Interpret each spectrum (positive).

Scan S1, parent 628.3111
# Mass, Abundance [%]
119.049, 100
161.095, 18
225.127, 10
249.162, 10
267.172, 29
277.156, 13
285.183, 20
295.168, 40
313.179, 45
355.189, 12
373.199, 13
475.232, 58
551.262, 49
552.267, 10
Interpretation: Tentatively CC(=O)OC1C(C)=CC23OC2(CC(C)C3OC(=O)Cc2ccccc2)C(=O)C(C)C(OC(C)=O)C2C(C1OC(C)=O)C2(C)C or a related isomer (C34H42O10, [M+NH4]+). Class: Prenol lipids. Estimated probability 0.51. It comes off at 8.9 min.
Peak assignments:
  551.262: C32H39O8+
  475.232: C26H35O8+
  373.199: C22H29O5+
  355.189: C22H27O4+
  313.179: C20H25O3+
  295.168: C20H23O2+
  285.183: C19H25O2+
  277.156: C20H21O+
  267.172: C19H23O+
  249.162: C19H21+
  225.127: C16H17O+
  161.095: C11H13O+
  119.049: C8H7O+

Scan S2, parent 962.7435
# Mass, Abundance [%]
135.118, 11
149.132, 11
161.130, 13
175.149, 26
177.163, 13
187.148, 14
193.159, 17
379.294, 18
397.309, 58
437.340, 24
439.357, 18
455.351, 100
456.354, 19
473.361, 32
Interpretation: No confident match or formula. It comes off at 9.0 min.

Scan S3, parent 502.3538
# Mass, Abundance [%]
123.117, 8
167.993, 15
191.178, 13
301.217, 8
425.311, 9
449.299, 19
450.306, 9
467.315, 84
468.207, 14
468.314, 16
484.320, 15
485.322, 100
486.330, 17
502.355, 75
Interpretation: Tentative composition C30H48NO5+. Estimated probability 0.59. It comes off at 9.0 min.
Peak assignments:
  502.355: C30H48NO5+ precursor
  485.322: C30H45O5+
  468.314: C29H42NO4+
  467.315: C30H43O4+
  449.299: C30H41O3+
  301.217: C20H29O2+

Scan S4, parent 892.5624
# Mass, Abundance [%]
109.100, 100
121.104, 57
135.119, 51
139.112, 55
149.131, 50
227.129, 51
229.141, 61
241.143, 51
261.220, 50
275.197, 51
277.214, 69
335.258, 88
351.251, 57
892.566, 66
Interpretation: Not annotated. It comes off at 8.7 min.

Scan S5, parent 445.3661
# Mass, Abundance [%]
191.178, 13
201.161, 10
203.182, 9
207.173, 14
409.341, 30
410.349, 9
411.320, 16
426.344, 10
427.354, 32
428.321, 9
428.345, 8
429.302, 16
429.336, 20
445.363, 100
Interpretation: Tentative composition C29H49O3+. Estimated probability 0.57. It comes off at 8.7 min.
Peak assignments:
  445.363: C29H49O3+ precursor
  429.336: C28H45O3+
  427.354: C29H47O2+
  411.320: C28H43O2+
  207.173: C14H23O+
  201.161: C15H21+

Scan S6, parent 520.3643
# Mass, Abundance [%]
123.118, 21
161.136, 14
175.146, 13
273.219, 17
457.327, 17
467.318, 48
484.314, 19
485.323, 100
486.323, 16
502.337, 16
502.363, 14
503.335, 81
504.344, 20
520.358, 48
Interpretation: Tentative composition C30H50NO6+. Estimated probability 0.59. It comes off at 8.8 min.
Peak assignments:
  520.358: C30H50NO6+ precursor
  503.335: C30H47O6+
  486.323: C29H44NO5+
  485.323: C30H45O5+
  467.318: C30H43O4+
  457.327: C29H45O4+
  273.219: C19H29O+
  175.146: C13H19+

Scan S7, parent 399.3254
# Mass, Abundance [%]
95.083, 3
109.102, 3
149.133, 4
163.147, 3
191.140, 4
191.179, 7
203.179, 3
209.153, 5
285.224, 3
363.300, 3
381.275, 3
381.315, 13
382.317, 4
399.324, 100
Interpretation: Likely formula C27H42O2 ([M+H]+, ion C27H43O2+). Estimated probability 0.83. It comes off at 9.1 min.
Peak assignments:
  399.324: C27H43O2+ precursor
  381.315: C27H41O+
  363.300: C27H39+
  285.224: C20H29O+
  209.153: C13H21O2+
  109.102: C8H13+

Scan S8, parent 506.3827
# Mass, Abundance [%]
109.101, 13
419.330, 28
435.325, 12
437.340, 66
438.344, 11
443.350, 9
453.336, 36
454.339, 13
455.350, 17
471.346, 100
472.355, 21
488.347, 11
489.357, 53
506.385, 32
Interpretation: Tentative composition C30H52NO5+. Estimated probability 0.75. It comes off at 8.6 min.
Peak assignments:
  506.385: C30H52NO5+ precursor
  489.357: C30H49O5+
  471.346: C30H47O4+
  453.336: C30H45O3+
  443.350: C29H47O3+
  435.325: C30H43O2+
  109.101: C8H13+

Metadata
Source given for the study: eudicotyledons
Instrument: Maxis II q-TOF
Study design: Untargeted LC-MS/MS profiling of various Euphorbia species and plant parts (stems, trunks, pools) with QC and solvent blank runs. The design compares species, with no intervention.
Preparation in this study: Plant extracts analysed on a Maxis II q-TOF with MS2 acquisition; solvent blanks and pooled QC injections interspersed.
Project: Various plant parts
Accession: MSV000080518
